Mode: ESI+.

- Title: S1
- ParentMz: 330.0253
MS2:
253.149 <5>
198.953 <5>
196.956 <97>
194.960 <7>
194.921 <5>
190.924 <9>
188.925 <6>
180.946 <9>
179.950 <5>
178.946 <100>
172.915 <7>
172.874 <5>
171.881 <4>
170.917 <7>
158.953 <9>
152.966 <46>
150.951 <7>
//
Reads as inorganic or metal-containing ion. Elutes at 0.3 min.

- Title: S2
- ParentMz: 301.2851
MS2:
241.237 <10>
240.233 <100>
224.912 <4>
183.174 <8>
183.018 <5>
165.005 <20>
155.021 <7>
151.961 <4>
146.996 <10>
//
Best ion formula, uncertain: C17H37N2O2+. The call may need more than this one scan. Elutes at 1.1 min.

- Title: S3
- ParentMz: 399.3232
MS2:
358.284 <36>
357.280 <93>
289.217 <37> <C19H29O2+ loss of C8H14>
275.201 <36> <C18H27O2+ loss of C9H16>
257.191 <29>
249.182 <28>
235.168 <24>
229.193 <31>
221.151 <29>
215.179 <81> <C16H23+ loss of C11H20O2>
209.156 <26>
207.136 <22>
201.163 <100> <C15H21+ loss of C12H22O2>
195.137 <96> <C12H19O2+>
189.163 <54> <C14H21+>
187.144 <28>
181.122 <22> <C11H17O2+>
175.150 <70>
173.135 <36>
167.107 <24> <C10H15O2+>
163.148 <59> <C12H19+>
162.136 <21>
161.131 <65>
159.116 <25> <C12H15+>
151.146 <21>
149.132 <66> <C11H17+>
147.116 <69> <C11H15+>
145.100 <41>
//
Best ion formula, uncertain: C27H43O2+. Class: Steroids and steroid derivatives. Elutes at 3.7 min.
Ranked candidates for C27H46O4 [M+H-2H2O]+: CC(C)OC(=O)CCC(C)C1CCC2C3C(O)CC4CC(O)CCC4(C)C3CCC12C 8%; CC(C)OC(=O)CCC(C)C1CCC2C3CC(O)C4CC(O)CCC4(C)C3CCC12C (in silico) 6%; CC(C)OC1CC2CC(O)CCC2(C)C2CCC3(C)C(C(C)CCC(=O)O)CCC3C12 5%; CC(C)OC1CCC2(C)C(C1)CC(O)C1C2CCC2(C)C(C(C)CCC(=O)O)CCC12 4%; none of these 77%

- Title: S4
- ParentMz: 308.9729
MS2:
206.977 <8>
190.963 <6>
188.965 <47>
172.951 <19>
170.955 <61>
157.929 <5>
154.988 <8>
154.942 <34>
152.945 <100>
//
Reads as inorganic or metal-containing ion. Elutes at 2.5 min.

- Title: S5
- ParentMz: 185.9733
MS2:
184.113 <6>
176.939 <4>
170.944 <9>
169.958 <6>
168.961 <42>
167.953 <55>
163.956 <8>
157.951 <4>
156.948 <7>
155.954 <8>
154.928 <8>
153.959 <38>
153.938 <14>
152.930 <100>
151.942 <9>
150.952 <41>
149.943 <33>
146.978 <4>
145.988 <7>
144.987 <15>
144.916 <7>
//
Reads as inorganic or metal-containing ion. Elutes at 0.3 min.

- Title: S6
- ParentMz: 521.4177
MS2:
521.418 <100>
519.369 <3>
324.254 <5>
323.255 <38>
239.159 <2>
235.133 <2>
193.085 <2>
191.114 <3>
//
Best ion formula, uncertain: C32H57O5+. A better scan would help confirm this. Elutes at 5.9 min.

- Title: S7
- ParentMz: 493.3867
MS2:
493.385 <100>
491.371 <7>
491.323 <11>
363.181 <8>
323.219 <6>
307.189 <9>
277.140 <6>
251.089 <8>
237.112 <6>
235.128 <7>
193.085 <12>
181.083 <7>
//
Best ion formula, uncertain: C28H54NaO5+. Another ion of the same compound would help confirm this. Elutes at 6.2 min.

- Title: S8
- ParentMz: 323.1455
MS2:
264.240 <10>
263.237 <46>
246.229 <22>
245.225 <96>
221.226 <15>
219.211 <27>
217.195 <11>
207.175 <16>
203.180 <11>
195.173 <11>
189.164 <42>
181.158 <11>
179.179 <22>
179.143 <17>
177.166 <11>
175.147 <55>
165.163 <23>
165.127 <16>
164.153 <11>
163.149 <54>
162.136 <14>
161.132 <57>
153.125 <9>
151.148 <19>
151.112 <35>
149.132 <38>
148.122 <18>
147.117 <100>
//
By mass alone: 165.163 C12H21+, 161.132 C12H17+, 151.148 C11H19+, 149.132 C11H17+, 147.117 C11H15+. Elutes at 4.6 min.

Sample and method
Acquired on: maXis
Preparation in this study: Chemically synthesized acyl ester mixtures; LC-MS/MS on Bruker maXis HD Q-ToF, Kinetex polar C18 column, water/acetonitrile with 0.1% formic acid gradient, positive mode.
Method: LC-MS/MS, maXis Q-ToF, positive mode
Run type: standard
Material: synthetic acyl ester mixture with fatty acid C22:0
Data set: Synthetic mixtures of acyl esters
MassIVE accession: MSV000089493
